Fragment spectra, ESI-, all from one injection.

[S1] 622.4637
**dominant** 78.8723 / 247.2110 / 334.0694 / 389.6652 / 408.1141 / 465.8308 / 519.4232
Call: Tentative composition C34H65NNaO7-. Another ion of the same compound would help confirm this. Some main peaks are unassigned, so the spectrum may be mixed. RT 6.9 min. Energy setting: 35.

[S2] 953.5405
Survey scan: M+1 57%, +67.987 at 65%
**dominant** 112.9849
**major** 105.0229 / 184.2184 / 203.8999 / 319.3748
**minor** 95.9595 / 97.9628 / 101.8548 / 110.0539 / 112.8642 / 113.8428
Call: Tentative composition C48H83NaO15P-. Another ion of the same compound would help confirm this. Some main peaks are unassigned, so the spectrum may be mixed. RT 6.8 min. Energy setting: 35.

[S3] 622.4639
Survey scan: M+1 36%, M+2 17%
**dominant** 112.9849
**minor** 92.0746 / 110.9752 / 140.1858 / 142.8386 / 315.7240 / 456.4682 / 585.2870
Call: Tentative composition C34H65NNaO7-. Another ion of the same compound would help confirm this. Confidence 0.76. RT 6.8 min. Energy setting: 35.
Assigned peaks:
112.9849 C2H2NaO4-

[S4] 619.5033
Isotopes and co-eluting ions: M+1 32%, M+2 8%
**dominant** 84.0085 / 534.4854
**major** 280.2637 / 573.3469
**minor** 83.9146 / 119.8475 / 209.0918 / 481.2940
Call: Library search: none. Formula candidates: C37H67N2O5- (60% of fragment height). RT 6.9 min. Energy setting: 35.

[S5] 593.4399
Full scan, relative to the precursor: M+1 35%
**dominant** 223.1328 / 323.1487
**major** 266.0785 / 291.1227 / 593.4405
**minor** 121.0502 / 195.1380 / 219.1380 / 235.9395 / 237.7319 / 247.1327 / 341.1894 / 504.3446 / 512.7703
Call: Likely formula C35H62O7 ([M-H]-, ion C35H61O7-). Confidence 0.73. RT 6.9 min. Energy setting: 35.
Assigned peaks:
593.4405 precursor
323.1487 C17H23O6-
291.1227 C16H19O5-
247.1327 C15H19O3-
223.1328 C13H19O3-
219.1380 C14H19O2-
195.1380 C12H19O2-
121.0502 C4H9O4-

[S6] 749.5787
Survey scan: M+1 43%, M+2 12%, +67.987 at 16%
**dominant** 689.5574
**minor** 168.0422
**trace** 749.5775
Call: Probably SM 34:0;O2, C39H81N2O6P, as [M+HCOO]-. Confidence 0.74. RT 6.8 min. Energy setting: 35.
Assigned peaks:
749.5775 precursor
689.5574 C38H78N2O6P-
168.0422 C4H11NO4P-

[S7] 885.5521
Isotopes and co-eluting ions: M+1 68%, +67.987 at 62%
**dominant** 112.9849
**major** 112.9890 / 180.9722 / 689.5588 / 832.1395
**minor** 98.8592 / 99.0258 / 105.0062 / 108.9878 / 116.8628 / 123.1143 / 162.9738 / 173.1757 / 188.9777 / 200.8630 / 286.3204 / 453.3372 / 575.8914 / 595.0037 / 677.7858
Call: Tentative composition C47H82O13P-. A better scan would help confirm this. Some main peaks are unassigned, so the spectrum may be mixed. RT 6.8 min. Energy setting: 35.

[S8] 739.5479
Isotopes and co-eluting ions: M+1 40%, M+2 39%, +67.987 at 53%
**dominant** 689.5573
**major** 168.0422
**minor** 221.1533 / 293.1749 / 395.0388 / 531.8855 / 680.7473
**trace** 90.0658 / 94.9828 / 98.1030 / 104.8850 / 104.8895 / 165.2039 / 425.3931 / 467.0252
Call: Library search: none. Formula candidates: C39H81ClN2O6P- (64% of fragment height). RT 6.8 min. Energy setting: 35.

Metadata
Sample origin: Homo sapiens
Acquired on: Obitrap ID-X Tribrid
This injection: material: tibial bone; clinical group: deceased body donor; method: HILIC, negative ESI, metabolomics; decomposition stage: Fresh; time: 2-10 days (fresh, pre-placement)
Dataset: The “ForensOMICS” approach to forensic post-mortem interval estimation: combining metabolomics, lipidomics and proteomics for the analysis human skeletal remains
